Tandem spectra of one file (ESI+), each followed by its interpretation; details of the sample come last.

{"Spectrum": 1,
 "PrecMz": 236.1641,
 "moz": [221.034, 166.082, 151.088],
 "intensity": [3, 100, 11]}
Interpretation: Ion formula probably C14H22NO2+. Some main peaks are unassigned, so the spectrum may be mixed. Eluted at 1779 s. Energy setting: 35.

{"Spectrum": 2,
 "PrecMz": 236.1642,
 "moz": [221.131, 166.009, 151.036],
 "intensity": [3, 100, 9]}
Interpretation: Ion formula C14H22NO2+; adduct and structure open. A better scan would help confirm this. Some main peaks are unassigned, so the spectrum may be mixed. Eluted at 1707 s. Energy setting: 35.

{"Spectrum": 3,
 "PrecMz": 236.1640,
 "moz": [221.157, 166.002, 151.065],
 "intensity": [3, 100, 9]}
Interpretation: Ion formula C14H22NO2+; adduct and structure open. A better scan would help confirm this. Some main peaks are unassigned, so the spectrum may be mixed. Eluted at 1709 s. Energy setting: 35.

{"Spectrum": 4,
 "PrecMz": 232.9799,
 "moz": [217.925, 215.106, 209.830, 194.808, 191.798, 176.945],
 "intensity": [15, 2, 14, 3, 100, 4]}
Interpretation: Likely inorganic or metal-containing ion. Confidence 0.80. Eluted at 1721 s. Energy setting: 35.

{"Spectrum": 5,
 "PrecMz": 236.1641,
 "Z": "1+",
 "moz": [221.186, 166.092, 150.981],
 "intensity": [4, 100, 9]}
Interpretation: Ion formula probably C14H22NO2+. Some main peaks are unassigned, so the spectrum may be mixed. Eluted at 1933 s. Energy setting: 35.

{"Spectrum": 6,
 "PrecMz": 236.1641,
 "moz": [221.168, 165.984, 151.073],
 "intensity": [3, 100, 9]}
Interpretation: Ion formula probably C14H22NO2+. A better scan would help confirm this. Some main peaks are unassigned, so the spectrum may be mixed. Eluted at 1781 s. Energy setting: 35.

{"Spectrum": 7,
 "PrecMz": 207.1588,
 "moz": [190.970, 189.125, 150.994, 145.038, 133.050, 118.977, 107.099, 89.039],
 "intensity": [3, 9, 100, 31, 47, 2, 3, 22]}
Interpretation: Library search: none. No confident formula. Eluted at 1791 s. Energy setting: 35.

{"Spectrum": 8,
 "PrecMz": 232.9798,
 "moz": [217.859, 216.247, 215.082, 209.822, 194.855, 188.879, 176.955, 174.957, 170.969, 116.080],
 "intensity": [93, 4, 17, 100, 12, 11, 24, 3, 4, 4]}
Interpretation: Likely inorganic or metal-containing ion. Confidence 0.65. Eluted at 1752 s. Energy setting: 35.

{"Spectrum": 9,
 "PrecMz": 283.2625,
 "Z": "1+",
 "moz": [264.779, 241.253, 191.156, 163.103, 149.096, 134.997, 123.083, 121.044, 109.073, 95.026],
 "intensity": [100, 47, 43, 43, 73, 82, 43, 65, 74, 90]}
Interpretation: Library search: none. No confident formula. Precursor loses C2H2O to 241.253. Eluted at 1738 s. Energy setting: 35.

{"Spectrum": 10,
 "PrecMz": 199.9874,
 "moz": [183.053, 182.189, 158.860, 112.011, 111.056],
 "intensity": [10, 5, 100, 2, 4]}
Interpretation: Likely inorganic or metal-containing ion. A better scan would help confirm this. Confidence 0.78. Eluted at 1838 s. Energy setting: 35.

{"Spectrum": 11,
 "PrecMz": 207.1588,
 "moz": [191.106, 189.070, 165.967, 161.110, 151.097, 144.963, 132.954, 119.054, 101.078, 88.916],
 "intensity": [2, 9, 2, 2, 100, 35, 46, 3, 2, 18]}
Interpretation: Ion formula probably C10H23O4+. Confidence 0.55. Eluted at 1763 s. Energy setting: 35.
Peak assignments: 151.097 C6H15O4+ loss of C4H8

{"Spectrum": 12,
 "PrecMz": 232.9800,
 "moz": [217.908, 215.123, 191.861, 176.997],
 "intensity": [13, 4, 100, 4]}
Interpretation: Likely inorganic or metal-containing ion. A better scan would help confirm this. Confidence 0.78. Eluted at 1716 s. Energy setting: 35.

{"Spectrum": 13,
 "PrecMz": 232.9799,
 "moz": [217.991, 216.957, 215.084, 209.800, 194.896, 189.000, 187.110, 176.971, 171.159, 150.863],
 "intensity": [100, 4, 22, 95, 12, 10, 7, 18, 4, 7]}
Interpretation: Likely inorganic or metal-containing ion. A better scan would help confirm this. Confidence 0.78. Eluted at 1747 s. Energy setting: 35.

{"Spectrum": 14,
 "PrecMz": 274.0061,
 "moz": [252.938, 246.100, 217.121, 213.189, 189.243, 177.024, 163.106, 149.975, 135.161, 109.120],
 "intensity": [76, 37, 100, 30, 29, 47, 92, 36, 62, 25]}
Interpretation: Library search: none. No confident formula. Eluted at 1811 s. Energy setting: 35.

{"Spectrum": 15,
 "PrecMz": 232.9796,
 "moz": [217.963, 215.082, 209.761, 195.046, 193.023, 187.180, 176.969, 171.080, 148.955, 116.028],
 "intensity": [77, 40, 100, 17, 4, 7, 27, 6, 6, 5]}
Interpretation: Likely inorganic or metal-containing ion. A better scan would help confirm this. Confidence 0.78. The spectrum may be mixed. Eluted at 1845 s. Energy setting: 35.

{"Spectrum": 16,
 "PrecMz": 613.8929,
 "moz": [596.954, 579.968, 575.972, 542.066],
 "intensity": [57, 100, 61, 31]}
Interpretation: Likely inorganic or metal-containing ion. Confidence 0.65. Eluted at 1797 s. Energy setting: 35.

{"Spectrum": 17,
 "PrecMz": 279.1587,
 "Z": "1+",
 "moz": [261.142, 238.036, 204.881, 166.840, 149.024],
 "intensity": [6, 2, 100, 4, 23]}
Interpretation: Ion formula probably C16H23O4+. Some main peaks are unassigned, so the spectrum may be mixed. Eluted at 1833 s. Energy setting: 35.

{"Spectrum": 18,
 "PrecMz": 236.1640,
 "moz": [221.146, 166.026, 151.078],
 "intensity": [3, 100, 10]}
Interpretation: Ion formula probably C14H22NO2+. A better scan would help confirm this. Some main peaks are unassigned, so the spectrum may be mixed. Eluted at 1856 s. Energy setting: 35.

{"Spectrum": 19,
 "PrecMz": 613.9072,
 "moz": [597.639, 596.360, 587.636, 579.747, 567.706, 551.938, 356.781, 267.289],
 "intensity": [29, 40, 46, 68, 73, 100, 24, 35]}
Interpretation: Likely inorganic or metal-containing ion. Confidence 0.65. The spectrum may be mixed. Eluted at 1768 s. Energy setting: 35.

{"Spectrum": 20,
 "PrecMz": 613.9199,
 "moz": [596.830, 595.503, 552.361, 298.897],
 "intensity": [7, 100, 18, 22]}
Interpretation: Likely inorganic or metal-containing ion. Confidence 0.65. Eluted at 1831 s. Energy setting: 35.

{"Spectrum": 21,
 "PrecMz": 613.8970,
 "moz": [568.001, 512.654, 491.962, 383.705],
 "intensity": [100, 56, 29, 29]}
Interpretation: Likely inorganic or metal-containing ion. Confidence 0.65. Eluted at 1786 s. Energy setting: 35.

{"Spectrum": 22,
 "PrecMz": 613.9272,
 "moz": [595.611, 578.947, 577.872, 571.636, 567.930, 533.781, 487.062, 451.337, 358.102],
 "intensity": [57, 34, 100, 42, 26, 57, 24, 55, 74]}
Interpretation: Likely inorganic or metal-containing ion. Confidence 0.65. The spectrum may be mixed. Eluted at 1757 s. Energy setting: 35.

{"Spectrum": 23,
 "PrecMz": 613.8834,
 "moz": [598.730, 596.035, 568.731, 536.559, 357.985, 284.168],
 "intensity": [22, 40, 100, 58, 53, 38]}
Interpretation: Likely inorganic or metal-containing ion. Confidence 0.65. The spectrum may be mixed. Eluted at 1828 s. Energy setting: 35.

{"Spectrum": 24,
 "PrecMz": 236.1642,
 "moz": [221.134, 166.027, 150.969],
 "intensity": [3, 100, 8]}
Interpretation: Ion formula probably C14H22NO2+. A better scan would help confirm this. Some main peaks are unassigned, so the spectrum may be mixed. Eluted at 1783 s. Energy setting: 35.

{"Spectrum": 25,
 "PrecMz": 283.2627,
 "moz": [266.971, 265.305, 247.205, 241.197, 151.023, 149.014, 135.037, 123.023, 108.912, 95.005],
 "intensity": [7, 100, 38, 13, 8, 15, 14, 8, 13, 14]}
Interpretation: Ion formula probably C18H35O2+. Some main peaks are unassigned, so the spectrum may be mixed. Eluted at 1792 s. Energy setting: 35.

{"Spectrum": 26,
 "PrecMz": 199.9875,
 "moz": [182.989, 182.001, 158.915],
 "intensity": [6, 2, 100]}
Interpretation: Likely inorganic or metal-containing ion. A better scan would help confirm this. Confidence 0.78. Eluted at 1839 s. Energy setting: 35.

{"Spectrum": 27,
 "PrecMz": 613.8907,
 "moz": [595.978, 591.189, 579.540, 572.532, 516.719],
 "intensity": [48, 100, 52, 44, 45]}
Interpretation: Likely inorganic or metal-containing ion. Confidence 0.65. The spectrum may be mixed. Eluted at 1725 s. Energy setting: 35.

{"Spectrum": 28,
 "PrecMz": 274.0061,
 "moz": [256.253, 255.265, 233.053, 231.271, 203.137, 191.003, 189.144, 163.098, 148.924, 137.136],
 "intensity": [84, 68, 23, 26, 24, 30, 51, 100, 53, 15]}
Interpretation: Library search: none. No confident formula. Eluted at 1887 s. Energy setting: 35.

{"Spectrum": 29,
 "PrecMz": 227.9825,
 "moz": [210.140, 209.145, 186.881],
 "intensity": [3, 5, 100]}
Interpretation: Likely inorganic or metal-containing ion. Confidence 0.65. Eluted at 1842 s. Energy setting: 35.

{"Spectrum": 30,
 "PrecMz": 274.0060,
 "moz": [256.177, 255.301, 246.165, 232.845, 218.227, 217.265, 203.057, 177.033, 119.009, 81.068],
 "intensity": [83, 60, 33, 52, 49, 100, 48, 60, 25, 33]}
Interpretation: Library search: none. No confident formula. Eluted at 1864 s. Energy setting: 35.

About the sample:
MS platform: LTQ-FT (Thermo Fisher Scientific)
Run details: blank injection
Data set: LC-MS analysis of parsley
Accession: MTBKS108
